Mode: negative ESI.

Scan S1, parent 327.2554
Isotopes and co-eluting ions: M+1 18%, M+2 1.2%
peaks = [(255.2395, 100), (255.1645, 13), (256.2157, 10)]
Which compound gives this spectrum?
Tentative composition C19H35O4-. This scan alone may not settle the call. Much of the strong signal is not assigned to this ion. tR 2.8 min. Energy setting: 20.

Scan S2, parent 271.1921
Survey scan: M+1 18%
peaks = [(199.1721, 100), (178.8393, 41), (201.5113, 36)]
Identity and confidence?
Composition C15H27O4-; not identified further. This scan alone may not settle the call. tR 1.7 min. Energy setting: 20.

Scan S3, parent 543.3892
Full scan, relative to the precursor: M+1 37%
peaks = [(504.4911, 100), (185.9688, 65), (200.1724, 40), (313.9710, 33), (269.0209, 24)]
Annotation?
Tentative composition C30H55O8-. This scan alone may not settle the call. Much of the strong signal is not assigned to this ion. tR 1.8 min. Energy setting: 20.

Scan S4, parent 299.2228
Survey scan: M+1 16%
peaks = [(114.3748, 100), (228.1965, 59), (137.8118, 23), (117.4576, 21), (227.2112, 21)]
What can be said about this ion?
Tentative composition C17H31O4-. This scan alone may not settle the call. Much of the strong signal is not assigned to this ion. tR 2.3 min. Energy setting: 20.

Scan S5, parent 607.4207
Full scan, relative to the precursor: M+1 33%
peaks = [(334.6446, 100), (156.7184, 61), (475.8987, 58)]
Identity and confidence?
Tentative composition C35H59O8-. This scan alone may not settle the call. Much of the strong signal is not assigned to this ion. tR 3.3 min. Energy setting: 20.

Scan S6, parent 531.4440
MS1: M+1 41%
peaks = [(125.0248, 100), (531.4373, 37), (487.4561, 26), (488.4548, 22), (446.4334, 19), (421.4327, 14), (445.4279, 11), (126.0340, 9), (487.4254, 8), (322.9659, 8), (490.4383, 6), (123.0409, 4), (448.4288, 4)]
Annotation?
Tentative composition C34H59O4-. This scan alone may not settle the call. tR 5.0 min. Energy setting: 20.
Assigned peaks: 531.4373 = C34H59O4- (precursor); 125.0248 = C6H5O3-

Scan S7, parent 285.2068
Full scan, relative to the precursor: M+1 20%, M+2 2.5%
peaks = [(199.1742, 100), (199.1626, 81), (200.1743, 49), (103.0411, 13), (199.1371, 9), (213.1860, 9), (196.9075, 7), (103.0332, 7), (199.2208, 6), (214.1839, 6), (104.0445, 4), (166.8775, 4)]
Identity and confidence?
Composition C16H29O4-; not identified further. This scan alone may not settle the call. Much of the strong signal is not assigned to this ion. tR 2.0 min. Energy setting: 20.

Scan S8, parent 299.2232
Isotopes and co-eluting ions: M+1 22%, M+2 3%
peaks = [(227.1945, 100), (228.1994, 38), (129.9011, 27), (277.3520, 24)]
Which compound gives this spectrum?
Tentative composition C17H31O4-. This scan alone may not settle the call. Much of the strong signal is not assigned to this ion. tR 2.3 min. Energy setting: 20.

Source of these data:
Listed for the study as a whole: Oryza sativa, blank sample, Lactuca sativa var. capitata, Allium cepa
Acquired on: Waters Xevo G2 Q-Tof
This injection: organism: Lactuca sativa var. capitata; growth med: soil (promix and vermiculite); cultivar: Okayama saradana; tissue: leaf, stem base
Dataset: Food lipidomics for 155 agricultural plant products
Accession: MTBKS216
